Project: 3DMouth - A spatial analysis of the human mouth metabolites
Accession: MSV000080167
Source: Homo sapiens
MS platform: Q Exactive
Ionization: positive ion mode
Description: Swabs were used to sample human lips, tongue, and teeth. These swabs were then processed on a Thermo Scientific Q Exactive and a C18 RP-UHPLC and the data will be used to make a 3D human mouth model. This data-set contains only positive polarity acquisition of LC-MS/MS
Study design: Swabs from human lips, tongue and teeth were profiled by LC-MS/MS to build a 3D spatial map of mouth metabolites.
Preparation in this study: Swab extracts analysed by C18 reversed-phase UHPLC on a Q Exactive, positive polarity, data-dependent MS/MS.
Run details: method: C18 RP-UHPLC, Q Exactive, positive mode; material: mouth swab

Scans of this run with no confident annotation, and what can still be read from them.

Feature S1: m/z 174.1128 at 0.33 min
84.045 1
84.081 1 C5H10N+ (C3H6O3 lost)
84.960 5
100.076 26 C5H10NO+ (C3H6O2 lost)
100.991 4
101.079 1
102.971 2
112.076 1 C6H10NO+ (C2H6O2 lost)
112.087 2
113.071 1
114.092 25 C6H12NO+ (C2H4O2 lost)
114.893 1
115.100 11
116.071 18 C5H10NO2+ (C3H6O lost)
119.002 3
120.981 1
128.143 2
130.087 1 C6H12NO2+ (C2H4O lost)
130.097 7
146.081 2 C6H12NO3+ (C2H4 lost)
146.996 1
147.050 1
157.108 1
158.092 6
159.077 1
164.023 1
165.007 4
174.112 100 C8H16NO3+ precursor
Interpretation: C8H16NO3+; most likely C8H15NO3 as [M+H]+. No structure assigned. (p = 0.73).
Structure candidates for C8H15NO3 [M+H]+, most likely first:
  0.13 CC(=O)CC(C)NC(C)C(=O)O
  0.87 something else

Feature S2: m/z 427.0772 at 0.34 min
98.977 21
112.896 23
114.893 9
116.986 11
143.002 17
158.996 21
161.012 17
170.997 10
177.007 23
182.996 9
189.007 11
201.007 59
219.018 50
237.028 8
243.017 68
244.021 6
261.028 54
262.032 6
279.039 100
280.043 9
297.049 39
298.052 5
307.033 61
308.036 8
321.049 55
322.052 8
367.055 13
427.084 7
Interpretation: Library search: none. Candidate ion formulas, none certain: C11H25O13P2+ (93% of fragment height).

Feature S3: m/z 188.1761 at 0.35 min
84.081 14 C5H10N+
84.960 6
86.097 26 C5H12N+
100.076 100 C5H10NO+ (C4H12N2 lost)
100.991 8
101.079 7
112.896 8
114.092 27 C6H12NO+ (C3H10N2 lost)
114.893 10
117.102 13 C5H13N2O+ (C4H9N lost)
119.002 7
126.091 4
130.086 9
130.159 9 C8H20N+ (CH2N2O lost)
135.008 4
144.113 6 C6H14N3O+ (C3H8 lost)
145.076 3
146.996 4
165.007 17
166.001 11
166.995 11
171.055 6
171.149 34 C9H19N2O+ (NH3 lost)
172.153 4
183.017 10
184.012 59
185.012 6
188.176 21 C9H22N3O+ precursor
Interpretation: [M+H]+ of C9H21N3O; a weak lead is N1-Acetylspermidine, CC(=O)NCCCNCCCCN or something close to it. Likely class: Carboximidic acids and derivatives. (p = 0.51).
Structure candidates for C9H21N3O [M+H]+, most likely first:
  0.18 N1-Acetylspermidine, CC(=O)NCCCNCCCCN
  0.82 something else

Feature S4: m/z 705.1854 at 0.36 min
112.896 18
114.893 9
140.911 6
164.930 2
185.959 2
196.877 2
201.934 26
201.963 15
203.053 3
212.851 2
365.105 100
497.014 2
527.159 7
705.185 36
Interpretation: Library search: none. No confident formula.

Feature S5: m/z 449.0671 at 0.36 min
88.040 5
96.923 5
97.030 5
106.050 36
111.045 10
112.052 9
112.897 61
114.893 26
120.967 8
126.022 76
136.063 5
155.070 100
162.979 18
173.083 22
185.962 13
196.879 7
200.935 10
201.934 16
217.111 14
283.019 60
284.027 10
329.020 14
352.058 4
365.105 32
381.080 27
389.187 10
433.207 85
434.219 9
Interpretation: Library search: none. No confident formula. Fragments with one fitting formula: 111.045 C6H7O2+, 106.050 C3H8NO3+, 88.040 C3H6NO2+.

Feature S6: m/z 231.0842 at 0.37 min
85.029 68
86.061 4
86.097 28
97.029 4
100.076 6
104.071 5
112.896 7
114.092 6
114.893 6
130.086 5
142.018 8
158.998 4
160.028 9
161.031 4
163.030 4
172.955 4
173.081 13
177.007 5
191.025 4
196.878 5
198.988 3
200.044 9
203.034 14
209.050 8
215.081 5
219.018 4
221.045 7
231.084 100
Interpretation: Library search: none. No confident formula. Fragments with one fitting formula: 86.061 C4H8NO+.

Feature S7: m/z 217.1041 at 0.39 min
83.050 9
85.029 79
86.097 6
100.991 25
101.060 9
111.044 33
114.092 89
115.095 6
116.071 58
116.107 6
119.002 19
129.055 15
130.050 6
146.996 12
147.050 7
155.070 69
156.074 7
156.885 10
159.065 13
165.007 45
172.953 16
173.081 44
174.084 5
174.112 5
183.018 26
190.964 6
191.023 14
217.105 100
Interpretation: Ion formula probably C9H14N4NaO+. This scan alone may not settle the call.

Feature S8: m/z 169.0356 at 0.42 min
96.020 1
98.035 3 C3H4N3O+ (C2HNO2 lost)
99.019 1
100.991 5
116.966 1
119.002 5
124.087 1
125.108 1
126.030 10 C4H4N3O2+ (HNCO lost)
128.951 1
128.986 1
130.982 2
136.062 1
137.012 1
141.041 29 C4H5N4O2+ (CO lost)
142.045 1
144.040 1
144.997 3
146.996 4
152.009 7
165.007 5
169.036 100 C5H5N4O3+ precursor
Interpretation: [M+H]+ of C5H4N4O3; a weak lead is Uric acid, O=c1[nH]c(=O)c2[nH]c(O)nc2[nH]1 or something close to it. This scan alone may not settle the call. (p = 0.51)

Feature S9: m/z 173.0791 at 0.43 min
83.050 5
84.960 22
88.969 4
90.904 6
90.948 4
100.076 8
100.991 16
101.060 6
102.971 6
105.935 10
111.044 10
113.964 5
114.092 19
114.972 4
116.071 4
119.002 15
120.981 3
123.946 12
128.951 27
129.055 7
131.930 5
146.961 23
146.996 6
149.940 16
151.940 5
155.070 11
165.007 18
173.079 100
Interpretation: Ion formula probably C7H10N4Na+. Possibly formed in the source. Some main peaks are unassigned, so the spectrum may be mixed.

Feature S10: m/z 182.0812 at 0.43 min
86.097 3
91.055 8 C7H7+ benzyl/tropylium
95.050 4
113.964 18
116.966 5
119.049 24 C8H7O+ (CH5NO2 lost)
120.053 2
123.044 38 C7H7O2+ (C2H5NO lost)
124.048 3
125.000 3
130.982 6
131.974 9
136.076 100 C8H10NO+ tyrosine immonium
137.079 11
141.959 3
144.997 4
147.044 19 C9H7O2+ (H2O + NH3 lost)
148.047 2
156.997 2
159.013 26
159.969 4
160.014 3
165.055 43 C9H9O3+ (NH3 lost)
166.058 5
182.081 4 C9H12NO3+ precursor
Interpretation: [M+H]+ of C9H11NO3, probably Tyrosine, NC(Cc1ccc(O)cc1)C(=O)O. Likely class: Carboxylic acids and derivatives. (p = 0.86).
Structure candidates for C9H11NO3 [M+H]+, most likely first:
  0.86 Tyrosine, NC(Cc1ccc(O)cc1)C(=O)O
  0.14 something else

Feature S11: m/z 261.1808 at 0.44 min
85.029 8 C4H5O2+
86.097 7 C5H12N+
98.985 9
100.076 5 C5H10NO+
111.044 3
112.076 5 C6H10NO+
114.092 74 C6H12NO+
115.095 3
132.102 100 C6H14NO2+
136.062 2
149.023 2
155.070 15
158.118 31 C8H16NO2+
159.121 3
163.028 3
173.081 4
261.181 63 C12H25N2O4+ precursor
Interpretation: Ion formula probably C12H25N2O4+. (p = 0.82)

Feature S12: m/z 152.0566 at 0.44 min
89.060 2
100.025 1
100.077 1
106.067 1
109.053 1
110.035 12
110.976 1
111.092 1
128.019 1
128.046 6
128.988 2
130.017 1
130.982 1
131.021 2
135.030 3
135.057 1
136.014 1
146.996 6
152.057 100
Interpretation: Ion formula C5H6N5O+; adduct and structure open. This scan alone may not settle the call.

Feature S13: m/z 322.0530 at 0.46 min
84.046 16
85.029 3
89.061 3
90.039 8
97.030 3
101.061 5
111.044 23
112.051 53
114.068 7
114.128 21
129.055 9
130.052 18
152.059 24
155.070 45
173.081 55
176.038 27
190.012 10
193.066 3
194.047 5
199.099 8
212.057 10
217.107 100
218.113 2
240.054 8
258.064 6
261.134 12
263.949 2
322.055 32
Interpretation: Ion formula probably C10H13KN5O5+.

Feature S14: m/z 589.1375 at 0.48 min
97.029 47 C5H5O2+
112.051 58 C4H6N3O+
113.036 3
152.057 100
153.043 2
181.052 3
226.085 2
227.069 4
244.097 4
309.042 3
423.082 11
Interpretation: [M+H]+ of C19H25N8O12P; a weak lead is Nc1ccn(C2OC(COP(=O)(O)OC3C(CO)OC(n4cnc5c(=O)[nH]c(N)nc54)C3O)C(O)C2O)c(=O)n1 or something close to it. This scan alone may not settle the call. (p = 0.52).
Structure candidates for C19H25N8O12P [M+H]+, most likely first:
  0.15 Nc1ccn(C2OC(COP(=O)(O)OC3C(CO)OC(n4cnc5c(=O)[nH]c(N)nc54)C3O)C(O)C2O)c(=O)n1
  0.05 Nc1ccn(C2OC(CO)C(OP(=O)(O)OCC3OC(n4cnc5c(=O)[nH]c(N)nc54)C(O)C3O)C2O)c(=O)n1
  0.03 N=c1ccn(C2OC(CO)C(O)C2OP(=O)(O)OCC2OC(n3cnc4c(O)nc(=N)[nH]c43)C(O)C2O)c(O)n1
  0.77 something else

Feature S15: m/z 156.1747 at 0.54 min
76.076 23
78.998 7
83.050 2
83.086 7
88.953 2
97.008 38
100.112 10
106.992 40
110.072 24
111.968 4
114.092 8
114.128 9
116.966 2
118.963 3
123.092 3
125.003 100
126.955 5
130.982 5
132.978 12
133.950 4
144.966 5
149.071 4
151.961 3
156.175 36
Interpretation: Ion formula C10H22N+; adduct and structure open. Some main peaks are unassigned, so the spectrum may be mixed.

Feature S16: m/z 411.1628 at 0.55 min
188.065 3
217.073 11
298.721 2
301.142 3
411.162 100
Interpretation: Ion formula C18H28NaO9+; adduct and structure open. This ion alone may not settle the call.

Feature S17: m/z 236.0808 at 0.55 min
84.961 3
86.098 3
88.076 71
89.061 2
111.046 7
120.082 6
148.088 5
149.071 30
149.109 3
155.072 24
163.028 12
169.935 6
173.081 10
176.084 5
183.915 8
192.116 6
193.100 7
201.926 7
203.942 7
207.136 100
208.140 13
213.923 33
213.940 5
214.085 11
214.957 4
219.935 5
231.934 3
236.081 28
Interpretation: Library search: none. No confident formula. Fragments with one fitting formula: 111.046 C6H7O2+, 88.076 C4H10NO+.

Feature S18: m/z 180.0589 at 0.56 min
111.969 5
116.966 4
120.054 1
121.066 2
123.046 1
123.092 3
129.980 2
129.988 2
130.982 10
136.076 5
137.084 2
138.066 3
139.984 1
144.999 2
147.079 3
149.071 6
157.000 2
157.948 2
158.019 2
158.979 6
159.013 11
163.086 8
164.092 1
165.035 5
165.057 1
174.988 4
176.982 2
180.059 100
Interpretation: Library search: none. No confident formula.

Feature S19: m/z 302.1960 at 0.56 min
81.071 3 C6H9+
84.082 3 C5H10N+
85.066 2
86.098 4 C5H12N+
97.030 9
98.033 2
102.092 45 C5H12NO+
110.072 2
112.051 20
114.093 4 C6H12NO+
123.118 15
124.122 2
126.055 2
127.041 25
136.064 10
141.104 2
145.050 14 C6H9O4+
152.057 5
155.072 8
162.078 16
166.072 13 C5H12NO5+
202.107 62 C9H16NO4+
203.112 4
220.221 2
226.897 2
259.183 2
302.196 100 C15H28NO5+ precursor
Interpretation: C15H28NO5+; most likely C15H27NO5 as [M+H]+. No structure assigned. This scan alone may not settle the call. (p = 0.73).
Structure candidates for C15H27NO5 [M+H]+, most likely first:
  0.38 CC1(C)CC(O)CC(C)(C)N1CCOC(=O)CCC(=O)O
  0.62 something else
